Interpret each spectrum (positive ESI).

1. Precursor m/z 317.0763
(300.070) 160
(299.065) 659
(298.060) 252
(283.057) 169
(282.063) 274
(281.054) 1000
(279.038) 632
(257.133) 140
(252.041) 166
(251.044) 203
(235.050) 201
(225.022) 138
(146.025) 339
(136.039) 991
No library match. Candidate ion formulas, none certain: C16H14FN2O2S+, score 0.10. Mass differences fit H2O to 299.065, 2 H2O to 281.054. Retention 172 s.

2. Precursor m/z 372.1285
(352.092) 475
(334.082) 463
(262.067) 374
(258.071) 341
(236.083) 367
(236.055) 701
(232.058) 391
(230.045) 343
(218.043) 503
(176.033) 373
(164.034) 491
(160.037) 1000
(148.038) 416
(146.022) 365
Likely metal adduct ion. (p = 0.67). Retention 165 s.

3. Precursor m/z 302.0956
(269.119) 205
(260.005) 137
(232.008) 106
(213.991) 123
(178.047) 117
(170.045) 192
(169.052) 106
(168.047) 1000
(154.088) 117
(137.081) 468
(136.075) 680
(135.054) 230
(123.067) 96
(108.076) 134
Ion formula probably C15H16N3O2S+. (p = 0.55). Retention 121 s.
Fragment ions: 168.047 = C8H10NOS+ loss of C7H6N2O; 136.075 = C8H10NO+ loss of C7H6N2OS; 135.054 = C7H7N2O+ loss of C8H9NOS
Structure candidates for C15H15N3O2S [M+H]+, most likely first: Cc1c[nH]c(CSc2nc3ccc(O)cc3[nH]2)c(C)c1=O: 0.39; other: 0.61

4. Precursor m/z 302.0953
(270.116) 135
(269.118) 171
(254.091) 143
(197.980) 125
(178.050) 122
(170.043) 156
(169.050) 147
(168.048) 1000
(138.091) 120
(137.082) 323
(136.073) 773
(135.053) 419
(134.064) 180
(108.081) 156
Ion formula probably C15H16N3O2S+. Retention 117 s.

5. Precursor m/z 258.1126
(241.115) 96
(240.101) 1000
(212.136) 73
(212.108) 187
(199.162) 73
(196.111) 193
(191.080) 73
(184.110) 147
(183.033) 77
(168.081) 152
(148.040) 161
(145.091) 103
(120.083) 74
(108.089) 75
Ion C15H16NO3+, likely [M+H]+ of C15H15NO3; structure open. (p = 0.83). Retention 160 s.
Fragment ions: 240.101 = C15H14NO2+ loss of H2O; 212.108 = C14H14NO+ loss of CH2O2; 196.111 = C14H14N+ loss of CH2O3; 184.110 = C13H14N+ loss of C2H2O3; 168.081 = C12H10N+ loss of C3H6O3

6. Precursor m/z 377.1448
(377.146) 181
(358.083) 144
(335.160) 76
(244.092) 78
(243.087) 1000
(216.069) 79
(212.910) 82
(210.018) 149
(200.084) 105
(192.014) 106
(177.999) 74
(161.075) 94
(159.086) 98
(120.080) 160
[M+H]+ of C17H20N4O6; best candidate, uncertain: Riboflavin, Cc1cc2nc3c(=O)[nH]c(=O)nc-3n(CC(O)C(O)C(O)CO)c2cc1C. Likely class: Pteridines and derivatives. (p = 0.56). Retention 193 s.
Fragment ions: 377.146 = C17H21N4O6+ precursor; 159.086 = C5H11N4O2+; 120.080 = C8H10N+
Structure candidates for C17H20N4O6 [M+H]+, most likely first: Riboflavin, Cc1cc2nc3c(=O)[nH]c(=O)nc-3n(CC(O)C(O)C(O)CO)c2cc1C: 0.56; Cc1ccc2c(nc3c(=O)[nH]c(=O)nc-3n2CC(O)C(O)C(O)CO)c1C: 0.05; other: 0.39

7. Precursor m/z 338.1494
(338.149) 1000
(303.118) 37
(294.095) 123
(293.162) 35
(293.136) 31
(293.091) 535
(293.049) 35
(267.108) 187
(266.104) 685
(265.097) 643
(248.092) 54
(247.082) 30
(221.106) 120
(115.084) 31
[M+H]+ of C19H19N3O3; best candidate, uncertain: Zolpidem carboxylic acid, Cc1ccc2nc(-c3ccc(C(=O)O)cc3)c(CC(=O)N(C)C)n2c1. Likely class: Azoles. (p = 0.67). Retention 199 s.
Fragment ions: 338.149 = C19H20N3O3+ precursor; 293.091 = C17H13N2O3+ loss of C2H7N; 265.097 = C16H13N2O2+ loss of C3H7NO; 221.106 = C15H13N2+ loss of C4H7NO3
Structure candidates for C19H19N3O3 [M+H]+, most likely first: Zolpidem carboxylic acid, Cc1ccc2nc(-c3ccc(C(=O)O)cc3)c(CC(=O)N(C)C)n2c1: 0.67; Cc1ccc(-c2nc3ccc(C(=O)O)cn3c2CC(=O)N(C)C)cc1: 0.09; other: 0.24

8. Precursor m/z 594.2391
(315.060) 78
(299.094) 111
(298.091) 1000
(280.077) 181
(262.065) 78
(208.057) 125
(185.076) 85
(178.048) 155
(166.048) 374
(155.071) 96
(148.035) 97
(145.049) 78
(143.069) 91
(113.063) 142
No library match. No formula scored well. Retention 122 s.

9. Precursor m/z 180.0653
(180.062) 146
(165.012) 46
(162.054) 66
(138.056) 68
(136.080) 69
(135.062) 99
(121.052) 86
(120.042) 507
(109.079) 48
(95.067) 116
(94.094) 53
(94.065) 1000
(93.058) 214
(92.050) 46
[M+H]+ of C9H9NO3; best candidate, uncertain: 4-Acetamidobenzoic acid, CC(=O)Nc1ccc(C(=O)O)cc1. A better scan would help confirm this. (p = 0.52). Retention 153 s.
Fragment ions: 162.054 = C9H8NO2+ loss of H2O; 138.056 = C7H8NO2+ loss of C2H2O; 94.065 = C6H8N+ loss of C3H2O3; 92.050 = C6H6N+ loss of C3H4O3
Structure candidates for C9H9NO3 [M+H]+, most likely first: 4-Acetamidobenzoic acid, CC(=O)Nc1ccc(C(=O)O)cc1: 0.52; other: 0.48

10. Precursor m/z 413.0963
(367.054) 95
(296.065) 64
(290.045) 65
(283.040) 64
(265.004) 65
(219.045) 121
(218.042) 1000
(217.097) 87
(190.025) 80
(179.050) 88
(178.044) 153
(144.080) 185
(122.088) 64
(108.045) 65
Ion formula C18H18N2NaO8+; adduct and structure open. A better scan would help confirm this. (p = 0.92). Retention 118 s.
Fragment ions: 367.054 = C16H12N2NaO7+ loss of C2H6O; 283.040 = C10H12NaO8+ loss of C8H6N2; 265.004 = C8H6N2NaO7+ loss of C10H12O; 179.050 = C13H7O+; 144.080 = C10H10N+

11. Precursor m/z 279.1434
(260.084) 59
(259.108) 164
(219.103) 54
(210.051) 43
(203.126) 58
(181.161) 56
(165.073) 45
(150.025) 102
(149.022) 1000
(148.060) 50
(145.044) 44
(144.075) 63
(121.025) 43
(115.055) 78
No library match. No formula scored well. By mass alone: 144.075 C5H10N3O2+, 115.055 C9H7+. Retention 164 s.

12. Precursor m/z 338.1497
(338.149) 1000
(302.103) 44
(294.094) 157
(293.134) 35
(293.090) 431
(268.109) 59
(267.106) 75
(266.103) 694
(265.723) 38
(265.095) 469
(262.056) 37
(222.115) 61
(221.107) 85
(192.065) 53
[M+H]+ of C19H19N3O3; best candidate, uncertain: Zolpidem carboxylic acid, Cc1ccc2nc(-c3ccc(C(=O)O)cc3)c(CC(=O)N(C)C)n2c1. Likely class: Azoles. (p = 0.65). Retention 198 s.
Fragment ions: 338.149 = C19H20N3O3+ precursor; 293.090 = C17H13N2O3+ loss of C2H7N; 265.095 = C16H13N2O2+ loss of C3H7NO; 221.107 = C15H13N2+ loss of C4H7NO3; 192.065 = C10H10NO3+ loss of C9H10N2
Structure candidates for C19H19N3O3 [M+H]+, most likely first: Zolpidem carboxylic acid, Cc1ccc2nc(-c3ccc(C(=O)O)cc3)c(CC(=O)N(C)C)n2c1: 0.65; Cc1ccc(-c2nc3ccc(C(=O)O)cn3c2CC(=O)N(C)C)cc1: 0.09; other: 0.26

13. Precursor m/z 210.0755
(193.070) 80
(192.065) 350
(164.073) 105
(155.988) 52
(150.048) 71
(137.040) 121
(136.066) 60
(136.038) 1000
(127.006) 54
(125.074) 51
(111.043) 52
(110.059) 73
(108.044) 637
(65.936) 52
Ion C10H12NO4+, likely [M+H]+ of C10H11NO4; structure open. A better scan would help confirm this. (p = 0.78). Retention 185 s.
Fragment ions: 192.065 = C10H10NO3+ loss of H2O; 136.038 = C7H6NO2+ loss of C3H6O2; 111.043 = C6H7O2+ loss of C4H5NO2; 110.059 = C6H8NO+ loss of C4H4O3; 108.044 = C6H6NO+ loss of C4H6O3
Structure candidates for C10H11NO4 [M+H]+, most likely first: 2-hydroxy-5-(propanoylamino)benzoic acid, CCC(=O)Nc1ccc(O)c(C(=O)O)c1: 0.19; other: 0.81

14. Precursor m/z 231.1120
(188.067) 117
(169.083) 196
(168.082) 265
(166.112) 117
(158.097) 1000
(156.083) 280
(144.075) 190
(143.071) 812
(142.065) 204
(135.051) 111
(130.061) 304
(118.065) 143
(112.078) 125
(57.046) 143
Ion C13H15N2O2+, likely [M+H]+ of C13H14N2O2; structure open. Retention 137 s.

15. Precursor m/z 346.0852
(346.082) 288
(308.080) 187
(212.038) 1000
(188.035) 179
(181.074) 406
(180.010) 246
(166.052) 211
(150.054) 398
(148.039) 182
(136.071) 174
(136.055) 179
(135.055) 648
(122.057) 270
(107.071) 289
Ion C16H16N3O4S+, likely [M+H]+ of C16H15N3O4S; structure open. (p = 0.76). Retention 153 s.
Fragment ions: 346.082 = C16H16N3O4S+ precursor; 212.038 = C9H10NO3S+ loss of C7H6N2O; 188.035 = C10H6NO3+ loss of C6H10N2OS; 181.074 = C12H9N2+ loss of C4H7NO4S; 180.010 = C8H6NO2S+ loss of C8H10N2O2; 150.054 = C8H8NO2+ loss of C8H8N2O2S; 148.039 = C8H6NO2+ loss of C8H10N2O2S; 135.055 = C7H7N2O+
Structure candidates for C16H15N3O4S [M+H]+, most likely first: COc1ccc2nc(SCc3[nH]cc(C(=O)O)c(=O)c3C)[nH]c2c1 (in silico): 0.09; COc1ccc2nc(S(=O)Cc3ncc(C)cc3C(=O)O)[nH]c2c1 (in silico): 0.04; other: 0.87

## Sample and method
Listed for the study as a whole: Homo sapiens, Rattus norvegicus
MS platform: maXis
Preparation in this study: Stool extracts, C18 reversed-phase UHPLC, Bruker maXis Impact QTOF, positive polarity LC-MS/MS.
Material: stool
Method: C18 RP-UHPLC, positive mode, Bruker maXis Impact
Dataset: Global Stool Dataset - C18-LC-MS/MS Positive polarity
Keywords: Stool
